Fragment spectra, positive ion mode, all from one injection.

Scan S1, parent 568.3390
184.073, 100 C5H15NO4P+
481.232, 36 C25H38O7P+ loss of C5H13N
104.104, 25
482.237, 20
289.155, 18 C14H26O4P+
246.052, 17 C9H13NO5P+
185.071, 16
550.274, 13
258.116, 12
464.210, 12
243.899, 12
299.254, 11
400.171, 11
177.145, 11
509.278, 11
338.303, 11 C21H40NO2+
339.215, 11
303.197, 10
323.269, 10 C17H40O3P+
331.057, 10
272.288, 10
483.259, 10
Interpretation: Tentative composition C30H51NO7P+. Class: Glycerophospholipids. Observed at 6.1 min.

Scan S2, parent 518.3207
184.071, 100
104.107, 62 C5H14NO+
459.248, 53 C21H41NaO7P+ loss of C3H9N
460.258, 25
504.343, 14
313.275, 11
296.228, 10
125.001, 9
251.132, 9
146.978, 9
231.094, 9
294.227, 9
184.104, 9
431.326, 9
135.007, 8
437.217, 8
134.857, 8
191.112, 8
338.209, 8 C15H33NO5P+ loss of C9H17NaO2
325.262, 8
337.270, 8 C19H38NaO3+ loss of C5H12NO4P
141.067, 8
Interpretation: Tentative composition C24H50NNaO7P+. Observed at 6.3 min.

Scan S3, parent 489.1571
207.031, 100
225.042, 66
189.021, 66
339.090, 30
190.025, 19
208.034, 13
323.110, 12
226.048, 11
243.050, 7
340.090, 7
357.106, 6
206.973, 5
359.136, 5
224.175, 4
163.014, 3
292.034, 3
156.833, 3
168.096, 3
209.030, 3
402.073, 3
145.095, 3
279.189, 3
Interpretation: Reads as siloxane background ion. Observed at 3.8 min.

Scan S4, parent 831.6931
184.073, 100 C5H15NO4P+
172.882, 15
649.631, 13 C46H81O+ loss of CH15N2O6P
337.032, 13
421.221, 13
136.011, 13
687.617, 12
437.197, 12
660.912, 11
563.940, 11
142.051, 11 C6H8NO3+
480.038, 10
167.059, 10
221.123, 10
647.914, 9
185.076, 9
638.844, 9
609.044, 9
559.149, 9
622.128, 9
683.988, 9
620.889, 9
Interpretation: Tentatively the lipid SM 42:0;O4 (C47H97N2O8P, [M+H-H2O]+). Observed at 5.2 min.

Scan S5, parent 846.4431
415.211, 100 C24H31O6+
437.193, 67 C26H29O6+
119.086, 39 C9H11+
120.086, 21
432.225, 21 C20H34NO9+
184.073, 17 C9H12O4+•
281.141, 16 C18H19NO2+•
492.064, 12
148.069, 12
209.118, 11 C12H17O3+
498.119, 11
416.312, 11
797.009, 11
437.254, 10 C24H37O7+
578.153, 10
160.036, 10
283.018, 10 C7H9NO11+•
703.439, 10 C47H59O5+ loss of CH5NO7
284.864, 10
683.729, 10
137.131, 10
417.207, 10 C27H29O4+
Interpretation: Tentative composition C48H64NO12+. Another ion of the same compound would help confirm this. Observed at 5.6 min.

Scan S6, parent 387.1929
175.015, 100 C6H8O4P+
331.131, 18 C15H24O6P+ loss of C4H8
275.067, 16 C11H16O6P+ loss of C8H16
101.060, 11 C5H9O2+
193.024, 10
249.091, 9
176.020, 9
147.116, 9 C11H15+
227.049, 9
231.076, 8 C10H16O4P+ loss of C9H16O2
129.069, 7
276.070, 7
157.097, 5
252.093, 5
181.024, 5
106.079, 5
132.983, 4
176.930, 4
141.095, 4
157.003, 4
176.047, 4
228.055, 4
Interpretation: Tentative composition C19H32O6P+. Observed at 5.5 min.
Chance of each structure for C19H31O6P [M+H]+: CC(C)(C)c1ccc(OP2(=O)OCC(CO)(CO)CO2)c(C(C)(C)C)c1 (in silico): 0.18; something else: 0.82

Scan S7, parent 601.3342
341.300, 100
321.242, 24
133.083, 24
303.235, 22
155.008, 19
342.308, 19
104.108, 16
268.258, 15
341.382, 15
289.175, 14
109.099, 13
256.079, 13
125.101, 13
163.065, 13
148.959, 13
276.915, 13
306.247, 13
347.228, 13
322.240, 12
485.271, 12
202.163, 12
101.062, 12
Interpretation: Tentative composition C27H54O12P+. A better scan would help confirm this. Observed at 6.3 min.

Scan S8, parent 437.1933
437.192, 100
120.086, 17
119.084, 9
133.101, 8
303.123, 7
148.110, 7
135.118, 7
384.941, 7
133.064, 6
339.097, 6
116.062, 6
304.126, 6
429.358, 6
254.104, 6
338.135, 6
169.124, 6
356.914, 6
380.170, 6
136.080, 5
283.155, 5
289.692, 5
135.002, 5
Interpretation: Tentative composition C24H30NaO6+. Observed at 5.6 min.

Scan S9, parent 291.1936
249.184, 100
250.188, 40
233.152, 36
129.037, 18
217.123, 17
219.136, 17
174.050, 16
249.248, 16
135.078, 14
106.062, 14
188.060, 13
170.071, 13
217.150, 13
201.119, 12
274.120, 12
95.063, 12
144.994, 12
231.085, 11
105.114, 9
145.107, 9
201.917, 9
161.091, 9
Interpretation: Ion formula C18H27O3+; adduct and structure open. A better scan would help confirm this. Some main peaks are unassigned, so the spectrum may be mixed. Observed at 6.0 min.

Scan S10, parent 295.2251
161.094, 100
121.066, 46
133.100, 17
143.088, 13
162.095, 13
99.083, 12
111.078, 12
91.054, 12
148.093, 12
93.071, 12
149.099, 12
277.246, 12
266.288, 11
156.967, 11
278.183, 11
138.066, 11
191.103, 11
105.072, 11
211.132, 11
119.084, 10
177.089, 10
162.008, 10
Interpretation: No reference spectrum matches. Formula: undetermined. Small ions: 138.066 C6H8N3O+, 91.054 C7H7+. Observed at 6.5 min.

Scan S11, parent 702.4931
288.289, 100 C17H38NO2+
289.292, 30
184.072, 16 C9H12O4+•
377.277, 3
437.199, 3
291.144, 2
88.119, 2
120.097, 2
573.099, 2
290.294, 2
88.897, 2
184.100, 2
482.013, 2
104.106, 2
391.069, 2
124.995, 2
285.286, 2
372.090, 2
133.129, 2
166.051, 2
286.266, 2
308.190, 2
Interpretation: Tentative composition C41H68NO8+. A better scan would help confirm this. Observed at 5.6 min.

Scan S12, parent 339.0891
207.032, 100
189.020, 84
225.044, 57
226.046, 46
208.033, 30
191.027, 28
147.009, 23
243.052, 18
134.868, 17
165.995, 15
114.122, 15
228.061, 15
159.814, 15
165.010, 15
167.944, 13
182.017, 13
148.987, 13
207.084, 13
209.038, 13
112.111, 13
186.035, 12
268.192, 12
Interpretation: Reads as siloxane background ion. A better scan would help confirm this. Observed at 3.8 min.

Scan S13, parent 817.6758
184.072, 100 C5H15NO4P+
184.102, 15
185.076, 15
168.088, 12 C8H12N2O2+•
335.938, 10
415.213, 10
181.138, 10
183.867, 10
150.052, 10
339.028, 10
401.272, 9
405.000, 9
535.232, 9
437.189, 9
620.146, 9
470.074, 8
199.041, 8
124.995, 8
600.299, 8
402.173, 7
459.050, 7
518.315, 7
Interpretation: Tentatively the lipid PC O-38:2 (C46H90NO7P, [M+NH4]+). A better scan would help confirm this. Observed at 5.8 min.

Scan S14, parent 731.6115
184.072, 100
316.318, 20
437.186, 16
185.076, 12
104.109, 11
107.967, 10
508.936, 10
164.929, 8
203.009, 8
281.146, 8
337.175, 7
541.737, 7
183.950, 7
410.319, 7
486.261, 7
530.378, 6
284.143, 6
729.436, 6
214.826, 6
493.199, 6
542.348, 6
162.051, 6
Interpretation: Tentative composition C41H84N2O6P+. A better scan would help confirm this. Observed at 6.1 min.

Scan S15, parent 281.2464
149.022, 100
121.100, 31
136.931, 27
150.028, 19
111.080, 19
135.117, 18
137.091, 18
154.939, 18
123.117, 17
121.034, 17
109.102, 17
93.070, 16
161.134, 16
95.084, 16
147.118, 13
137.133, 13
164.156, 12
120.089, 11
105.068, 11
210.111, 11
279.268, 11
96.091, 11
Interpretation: Tentative composition C18H33O2+. Some main peaks are unassigned, so the spectrum may be mixed. Observed at 6.5 min.

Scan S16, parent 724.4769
437.193, 100 C24H30NaO6+
438.197, 22
310.275, 17 C19H36NO2+
201.164, 12 C15H21+
213.168, 10
201.119, 9
505.051, 9
191.062, 9
251.150, 9
542.296, 8
307.225, 8
371.017, 8
502.904, 8
264.265, 8 C16H35NNa+
439.133, 8
133.099, 8
361.276, 8
419.239, 8 C22H36NaO6+
597.284, 8
245.070, 7
515.184, 7
250.146, 7
Interpretation: Tentative composition C41H67NNaO8+. Another ion of the same compound would help confirm this. Observed at 5.4 min.

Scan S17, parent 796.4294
303.230, 100 C20H31O2+
304.231, 21
417.161, 21
288.287, 21
419.224, 19
299.277, 18
184.112, 16 C13H14N+
164.918, 16
419.183, 16
438.202, 16 C24H28N3O5+
351.896, 15
458.403, 15
129.053, 14
401.183, 14
423.180, 14
566.336, 13
501.884, 13
181.007, 12
184.074, 12 C10H8N4+•
297.149, 12 C19H21O3+
458.194, 12
501.937, 12
Interpretation: Tentative composition C45H58N5O8+. A better scan would help confirm this. Observed at 5.3 min.

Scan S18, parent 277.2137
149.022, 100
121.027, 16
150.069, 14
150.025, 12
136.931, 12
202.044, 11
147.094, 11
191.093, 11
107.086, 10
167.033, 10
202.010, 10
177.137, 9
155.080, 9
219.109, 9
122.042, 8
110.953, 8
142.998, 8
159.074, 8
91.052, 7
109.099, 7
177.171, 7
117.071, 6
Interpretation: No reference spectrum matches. Formula: undetermined. Observed at 6.6 min.

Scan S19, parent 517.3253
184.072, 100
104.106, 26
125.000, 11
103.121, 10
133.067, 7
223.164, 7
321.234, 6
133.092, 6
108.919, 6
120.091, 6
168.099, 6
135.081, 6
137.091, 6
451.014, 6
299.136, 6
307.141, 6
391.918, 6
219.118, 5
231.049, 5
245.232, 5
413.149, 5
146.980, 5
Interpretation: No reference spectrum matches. Formula: undetermined. Small ions: 135.081 C9H11O+, 104.106 C5H14NO+. Observed at 5.8 min.

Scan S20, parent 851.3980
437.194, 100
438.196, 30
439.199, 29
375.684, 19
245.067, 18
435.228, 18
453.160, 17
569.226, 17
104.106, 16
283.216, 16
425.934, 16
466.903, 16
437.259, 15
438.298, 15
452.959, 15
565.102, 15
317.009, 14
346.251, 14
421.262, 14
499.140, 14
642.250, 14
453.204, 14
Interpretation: Tentative composition C48H60NaO12+. A better scan would help confirm this. Observed at 5.4 min.

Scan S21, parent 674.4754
288.290, 100 C17H38NO2+
437.200, 15
289.292, 11
286.315, 7
122.055, 7
467.741, 7
268.268, 6
460.999, 6
558.300, 6
288.806, 6
305.965, 6
164.913, 6
377.046, 6
275.162, 5
325.151, 5
288.168, 5
387.191, 5 C19H32O6P+
204.064, 5
289.134, 5
432.966, 5
507.055, 5
107.082, 5
Interpretation: Tentative composition C36H69NO8P+. Observed at 5.5 min.
Chance of each structure for C36H68NO8P [M+H]+: CCCC=CCC=CCCCCCCCC(=O)OCC(O)COP(=O)(O)OCCNC(=O)CCCCCCCCCCCCCC: 0.13; something else: 0.87

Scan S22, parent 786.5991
184.072, 100 C5H15NO4P+
185.078, 22
183.896, 12
512.962, 11
229.938, 11
653.971, 10
672.976, 10
96.864, 10
475.000, 10
117.095, 10
118.084, 10
432.913, 9
577.002, 9
146.978, 9
416.433, 9
147.111, 9
184.112, 9 C13H14N+
515.139, 9
473.978, 8
685.300, 8
201.071, 8 C16H9+
440.857, 7
Interpretation: Tentative composition C44H85NO8P+. Observed at 4.9 min.

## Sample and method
Study organism: Pseudomonas aeruginosa group
Acquired on: maXis
Study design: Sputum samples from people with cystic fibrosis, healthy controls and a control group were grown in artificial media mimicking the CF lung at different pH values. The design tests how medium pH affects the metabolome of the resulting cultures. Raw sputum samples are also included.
Material: sputum culture in artificial CF medium
Setting: pH 7
Title: WinCF pH Experiments
